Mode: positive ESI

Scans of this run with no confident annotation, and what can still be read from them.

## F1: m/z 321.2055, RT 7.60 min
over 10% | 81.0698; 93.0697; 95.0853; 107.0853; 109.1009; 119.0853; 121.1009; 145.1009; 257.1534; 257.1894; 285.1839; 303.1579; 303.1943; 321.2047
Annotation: Likely formula C19H28O4 ([M+H]+, ion C19H29O4+).
Peak formulas, by exact mass: 81.0698: C6H9+ | 93.0697: C7H9+ | 95.0853: C7H11+ | 107.0853: C8H11+ | 109.1009: C8H13+ | 119.0853: C9H11+ | 257.1534: C17H21O2+ (loss of C2H8O2) | 257.1894: C18H25O+ (loss of CH2O2 + H2O) | 285.1839: C19H25O2+ (loss of 2 H2O) | 303.1943: C19H27O3+ (loss of H2O) | 321.2047: precursor

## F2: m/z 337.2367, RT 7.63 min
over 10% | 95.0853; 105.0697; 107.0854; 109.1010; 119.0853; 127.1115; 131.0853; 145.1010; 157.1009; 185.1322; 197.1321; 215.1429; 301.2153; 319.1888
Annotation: Likely formula C20H32O4 ([M+H]+, ion C20H33O4+).
Peak formulas, by exact mass: 95.0853: C7H11+ | 105.0697: C8H9+ | 107.0854: C8H11+ | 109.1010: C8H13+ | 119.0853: C9H11+ | 127.1115: C8H15O+ | 131.0853: C10H11+ | 157.1009: C12H13+ (loss of C8H20O4) | 185.1322: C14H17+ (loss of C6H16O4) | 301.2153: C20H29O2+ (loss of 2 H2O)

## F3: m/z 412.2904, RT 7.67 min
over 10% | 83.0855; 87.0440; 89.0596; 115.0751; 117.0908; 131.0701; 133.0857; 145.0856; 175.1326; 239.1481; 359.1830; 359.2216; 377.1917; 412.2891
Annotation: Likely formula C19H38O8 ([M+NH4]+, ion C19H42NO8+). This scan alone may not settle the call.
Peak formulas, by exact mass: 83.0855: C6H11+ | 87.0440: C4H7O2+ | 89.0596: C4H9O2+ | 115.0751: C6H11O2+ | 117.0908: C6H13O2+ | 131.0701: C6H11O3+ | 175.1326: C9H19O3+ | 239.1481: C10H23O6+ (loss of C9H19NO2) | 412.2891: precursor

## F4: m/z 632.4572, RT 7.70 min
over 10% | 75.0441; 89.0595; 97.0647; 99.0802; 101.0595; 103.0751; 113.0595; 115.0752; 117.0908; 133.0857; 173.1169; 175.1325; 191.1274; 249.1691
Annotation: [M+NH4]+ of C30H62O12; a weak lead is CC(O)COC(C)COC(C)COC(COCC(C)OCC(C)OC(C)CO)COCC(C)OCC(C)OC(C)CO or something close to it.
Peak formulas, by exact mass: 75.0441: C3H7O2+ | 89.0595: C4H9O2+ | 97.0647: C6H9O+ | 99.0802: C6H11O+ | 101.0595: C5H9O2+ | 103.0751: C5H11O2+ | 113.0595: C6H9O2+ | 115.0752: C6H11O2+ | 117.0908: C6H13O2+ | 173.1169: C9H17O3+ | 175.1325: C9H19O3+ | 191.1274: C9H19O4+ | 249.1691: C12H25O5+

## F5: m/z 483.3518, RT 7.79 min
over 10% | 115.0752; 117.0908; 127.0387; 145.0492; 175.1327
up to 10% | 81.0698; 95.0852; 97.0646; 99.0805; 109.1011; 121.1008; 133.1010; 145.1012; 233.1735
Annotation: [M+H]+ of C24H50O9; probably PPG (8), CC(O)COC(C)COC(C)COC(C)COC(C)COC(C)COC(C)COC(C)CO or a near isomer. Likely class: Organooxygen compounds.
Candidates for C24H50O9 [M+H]+, with the chance of each: 31% PPG (8), CC(O)COC(C)COC(C)COC(C)COC(C)COC(C)COC(C)COC(C)CO | 6% CC(O)COC(C)COC(C)COC(C)COCC(C)OCC(C)OCC(C)OCC(C)O | 63% something else
Peak formulas, by exact mass: 81.0698: C6H9+ | 95.0852: C7H11+ | 97.0646: C6H9O+ | 99.0805: C6H11O+ | 109.1011: C8H13+ | 115.0752: C6H11O2+ | 117.0908: C6H13O2+ | 127.0387: C6H7O3+ | 145.0492: C6H9O4+ | 175.1327: C9H19O3+ | 233.1735: C12H25O4+

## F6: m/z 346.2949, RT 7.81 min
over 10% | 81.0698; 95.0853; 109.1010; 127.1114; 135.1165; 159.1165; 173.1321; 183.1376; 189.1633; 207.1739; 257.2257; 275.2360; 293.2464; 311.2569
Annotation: Ranked ion formulas (unconfirmed): C19H40NO4+ 0.88. If right, neutral C19H36O4, [M+NH4]+. Under C19H40NO4+: fragments: 311.2569 C19H35O3+, 293.2464 C19H33O2+, 275.2360 C19H31O+, 257.2257 C19H29+, 189.1633 C14H21+, 183.1376 C11H19O2+, 173.1321 C13H17+, 135.1165 C10H15+, 127.1114 C8H15O+, 109.1010 C8H13+, 95.0853 C7H11+, 81.0698 C6H9+. Precursor loses H2O + NH3 to 311.2569.

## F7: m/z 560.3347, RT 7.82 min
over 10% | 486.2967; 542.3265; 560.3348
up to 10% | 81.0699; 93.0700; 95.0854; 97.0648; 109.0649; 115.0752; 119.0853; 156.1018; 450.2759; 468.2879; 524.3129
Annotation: Precursor loses 2 H2O to 524.3129. By mass alone: 156.1018 C8H14NO2+, 119.0853 C9H11+, 115.0752 C6H11O2+, 109.0649 C7H9O+, 97.0648 C6H9O+, 95.0854 C7H11+, 93.0700 C7H9+, 81.0699 C6H9+.

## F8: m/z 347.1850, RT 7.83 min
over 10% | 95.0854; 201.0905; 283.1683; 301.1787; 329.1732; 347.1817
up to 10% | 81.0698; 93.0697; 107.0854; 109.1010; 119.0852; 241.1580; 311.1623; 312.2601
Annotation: Composition C20H27O5+; not identified further. This scan alone may not settle the call.
Peak formulas, by exact mass: 81.0698: C6H9+ | 93.0697: C7H9+ | 95.0854: C7H11+ | 107.0854: C8H11+ | 109.1010: C8H13+ | 119.0852: C9H11+ | 201.0905: C13H13O2+ (loss of C7H14O3) | 241.1580: C17H21O+ (loss of C3H6O4) | 283.1683: C19H23O2+ (loss of CH2O2 + H2O) | 301.1787: C19H25O3+ (loss of CH2O2) | 329.1732: C20H25O4+ (loss of H2O) | 347.1817: precursor
